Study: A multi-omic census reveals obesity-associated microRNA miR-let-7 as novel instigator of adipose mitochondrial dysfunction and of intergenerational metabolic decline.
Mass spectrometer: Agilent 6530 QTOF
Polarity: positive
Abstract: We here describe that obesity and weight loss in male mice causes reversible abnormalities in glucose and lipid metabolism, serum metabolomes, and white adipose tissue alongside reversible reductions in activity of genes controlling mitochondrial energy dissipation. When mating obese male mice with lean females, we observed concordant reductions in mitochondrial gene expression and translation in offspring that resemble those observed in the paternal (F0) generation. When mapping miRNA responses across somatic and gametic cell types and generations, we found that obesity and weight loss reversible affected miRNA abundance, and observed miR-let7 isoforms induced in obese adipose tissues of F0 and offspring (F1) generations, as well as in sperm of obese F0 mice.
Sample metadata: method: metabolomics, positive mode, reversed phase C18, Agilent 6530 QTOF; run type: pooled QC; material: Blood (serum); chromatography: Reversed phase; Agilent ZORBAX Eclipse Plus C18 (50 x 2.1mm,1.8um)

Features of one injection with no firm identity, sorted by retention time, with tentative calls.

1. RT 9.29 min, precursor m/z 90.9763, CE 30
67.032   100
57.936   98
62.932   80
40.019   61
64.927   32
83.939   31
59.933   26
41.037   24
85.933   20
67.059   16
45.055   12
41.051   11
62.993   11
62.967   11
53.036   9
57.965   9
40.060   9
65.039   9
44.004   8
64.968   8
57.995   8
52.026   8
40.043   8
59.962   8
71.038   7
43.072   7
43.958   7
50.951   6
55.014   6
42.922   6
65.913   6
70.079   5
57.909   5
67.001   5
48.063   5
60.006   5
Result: No confident match or formula.

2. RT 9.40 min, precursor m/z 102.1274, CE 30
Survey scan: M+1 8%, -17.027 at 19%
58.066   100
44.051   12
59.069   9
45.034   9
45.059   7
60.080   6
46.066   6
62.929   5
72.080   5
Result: Tentatively Triethylamine, CCN(CC)CC (C6H15N, [M+H]+). The call may need more than this one scan.
Structure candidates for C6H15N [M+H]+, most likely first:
0.56 Triethylamine, CCN(CC)CC
0.44 something else
Assigned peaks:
m/z 58.066 C3H8N+
m/z 60.080 C3H10N+
m/z 72.080 C4H10N+

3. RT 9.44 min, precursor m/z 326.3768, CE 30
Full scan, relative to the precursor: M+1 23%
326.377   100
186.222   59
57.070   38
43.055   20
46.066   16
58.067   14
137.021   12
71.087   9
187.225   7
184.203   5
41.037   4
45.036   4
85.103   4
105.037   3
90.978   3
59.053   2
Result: [M]+ of C22H48N; a weak lead is Didecyl-dimethylammonium, CCCCCCCCCC[N+](C)(C)CCCCCCCCCC or something close to it. The call may need more than this one scan.
Structure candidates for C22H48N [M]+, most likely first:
0.66 Didecyl-dimethylammonium, CCCCCCCCCC[N+](C)(C)CCCCCCCCCC
0.34 something else
Assigned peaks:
m/z 43.055 C3H7+
m/z 46.066 C2H8N+
m/z 57.070 C4H9+
m/z 186.222 C12H28N+
m/z 326.377 C22H48N+ (precursor)

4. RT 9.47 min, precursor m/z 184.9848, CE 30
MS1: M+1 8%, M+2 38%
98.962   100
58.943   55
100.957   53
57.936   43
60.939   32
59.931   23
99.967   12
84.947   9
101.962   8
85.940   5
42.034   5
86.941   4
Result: Likely inorganic or metal-containing ion.

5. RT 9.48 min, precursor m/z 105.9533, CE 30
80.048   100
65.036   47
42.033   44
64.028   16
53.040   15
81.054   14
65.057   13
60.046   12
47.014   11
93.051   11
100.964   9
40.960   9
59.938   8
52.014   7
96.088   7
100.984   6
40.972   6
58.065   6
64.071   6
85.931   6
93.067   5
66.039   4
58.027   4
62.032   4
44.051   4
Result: Unassigned.

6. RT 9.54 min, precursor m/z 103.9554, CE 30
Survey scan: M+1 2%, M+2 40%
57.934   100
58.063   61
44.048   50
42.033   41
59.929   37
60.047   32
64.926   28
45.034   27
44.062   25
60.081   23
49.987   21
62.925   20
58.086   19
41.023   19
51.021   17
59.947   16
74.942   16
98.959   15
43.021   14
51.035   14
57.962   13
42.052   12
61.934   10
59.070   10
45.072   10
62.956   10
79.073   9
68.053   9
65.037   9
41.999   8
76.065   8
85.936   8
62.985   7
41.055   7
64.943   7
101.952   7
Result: Unknown.

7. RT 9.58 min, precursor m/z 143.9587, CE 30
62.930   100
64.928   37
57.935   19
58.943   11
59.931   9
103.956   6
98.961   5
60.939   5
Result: Likely inorganic or metal-containing ion.

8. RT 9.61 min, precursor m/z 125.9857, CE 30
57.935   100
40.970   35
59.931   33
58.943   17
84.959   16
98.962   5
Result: Likely inorganic or metal-containing ion.

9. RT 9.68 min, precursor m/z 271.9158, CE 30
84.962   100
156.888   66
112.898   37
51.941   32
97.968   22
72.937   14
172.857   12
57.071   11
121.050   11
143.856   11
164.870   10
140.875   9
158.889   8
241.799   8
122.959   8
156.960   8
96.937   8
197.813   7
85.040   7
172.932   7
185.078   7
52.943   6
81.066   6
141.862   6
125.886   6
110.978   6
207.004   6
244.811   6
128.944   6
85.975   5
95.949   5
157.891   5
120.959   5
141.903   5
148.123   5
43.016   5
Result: By mass alone: 57.071 C4H9+.

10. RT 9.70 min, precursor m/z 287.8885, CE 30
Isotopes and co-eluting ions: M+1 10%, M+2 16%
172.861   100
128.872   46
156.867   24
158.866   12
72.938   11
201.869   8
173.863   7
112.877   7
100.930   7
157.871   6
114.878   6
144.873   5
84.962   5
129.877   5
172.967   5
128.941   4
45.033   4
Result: Likely inorganic or metal-containing ion.

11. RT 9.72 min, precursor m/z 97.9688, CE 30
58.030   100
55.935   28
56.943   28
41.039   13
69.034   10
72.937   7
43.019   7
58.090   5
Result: No annotation.

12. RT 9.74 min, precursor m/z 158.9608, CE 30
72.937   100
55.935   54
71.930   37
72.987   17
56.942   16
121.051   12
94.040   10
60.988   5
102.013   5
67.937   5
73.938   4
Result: Likely inorganic or metal-containing ion.

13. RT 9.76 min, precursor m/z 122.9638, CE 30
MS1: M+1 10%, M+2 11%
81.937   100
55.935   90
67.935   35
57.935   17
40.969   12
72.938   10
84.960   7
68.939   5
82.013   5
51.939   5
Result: Likely inorganic or metal-containing ion.

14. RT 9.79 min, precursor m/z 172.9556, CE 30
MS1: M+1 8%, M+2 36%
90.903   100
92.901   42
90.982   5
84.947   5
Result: Likely inorganic or metal-containing ion.

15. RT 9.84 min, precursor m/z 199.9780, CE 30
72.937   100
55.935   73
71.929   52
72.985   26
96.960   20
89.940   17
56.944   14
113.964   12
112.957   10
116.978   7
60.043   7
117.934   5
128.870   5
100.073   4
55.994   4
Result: Likely inorganic or metal-containing ion.
